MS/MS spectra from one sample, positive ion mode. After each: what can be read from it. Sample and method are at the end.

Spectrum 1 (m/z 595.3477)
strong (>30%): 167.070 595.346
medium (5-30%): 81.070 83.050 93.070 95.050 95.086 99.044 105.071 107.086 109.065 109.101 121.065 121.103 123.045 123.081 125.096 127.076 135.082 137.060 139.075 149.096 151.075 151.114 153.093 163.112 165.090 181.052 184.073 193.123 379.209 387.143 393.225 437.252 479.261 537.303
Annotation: Best ion formula, uncertain: C30H52NaO10+. A better scan would help confirm this. tR 4.0 min.
Peaks:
- 595.346: C30H52NaO10+ (precursor)
- 537.303: C27H46NaO9+ (C3H6O lost)
- 479.261: C24H40NaO8+
- 437.252: C22H38NaO7+
- 393.225: C20H34NaO6+
- 379.209: C19H32NaO6+
- 193.123: C12H17O2+
- 184.073: C9H12O4+•
- 167.070: C9H11O3+
- 165.090: C10H13O2+
- 163.112: C11H15O+
- 151.075: C9H11O2+
- 139.075: C8H11O2+
- 137.060: C8H9O2+
- 127.076: C7H11O2+
- 123.045: C7H7O2+
- 121.065: C8H9O+
- 109.101: C8H13+
- 109.065: C7H9O+
- 107.086: C8H11+
- 99.044: C5H7O2+
- 95.086: C7H11+
- 95.050: C6H7O+
- 93.070: C7H9+
- 83.050: C5H7O+
- 81.070: C6H9+

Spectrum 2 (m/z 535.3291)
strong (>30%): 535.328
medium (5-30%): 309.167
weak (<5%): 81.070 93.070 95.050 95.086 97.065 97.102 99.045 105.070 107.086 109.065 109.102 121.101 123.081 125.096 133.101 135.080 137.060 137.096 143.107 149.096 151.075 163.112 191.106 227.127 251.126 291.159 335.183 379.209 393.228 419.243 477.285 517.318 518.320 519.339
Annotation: Losses from the precursor: H2O to 517.318. Small ions: 143.107 C8H15O2+, 137.096 C9H13O+, 109.102 C8H13+, 109.065 C7H9O+, 107.086 C8H11+, 105.070 C8H9+, 99.045 C5H7O2+, 97.102 C7H13+, 97.065 C6H9O+, 95.086 C7H11+, 95.050 C6H7O+, 93.070 C7H9+, 81.070 C6H9+. tR 4.0 min.

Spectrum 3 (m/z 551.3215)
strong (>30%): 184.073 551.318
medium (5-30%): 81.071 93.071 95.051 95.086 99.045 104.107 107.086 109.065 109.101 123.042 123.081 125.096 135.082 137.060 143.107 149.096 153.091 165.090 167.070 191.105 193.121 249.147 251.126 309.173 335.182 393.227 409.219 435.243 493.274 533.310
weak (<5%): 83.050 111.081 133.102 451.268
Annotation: Small ions: 111.081 C7H11O+, 109.101 C8H13+, 109.065 C7H9O+, 107.086 C8H11+, 104.107 C5H14NO+, 99.045 C5H7O2+, 95.086 C7H11+. Often a marker: 104.107 (choline); isomers are possible. tR 4.0 min.

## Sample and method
Listed for the study as a whole: Homo sapiens, environmental samples
Mass spectrometer: Orbitrap (Q-Exactive)
Study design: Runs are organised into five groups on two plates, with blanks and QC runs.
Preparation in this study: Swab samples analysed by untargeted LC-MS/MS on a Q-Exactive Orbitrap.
Run details: material: swab
Repository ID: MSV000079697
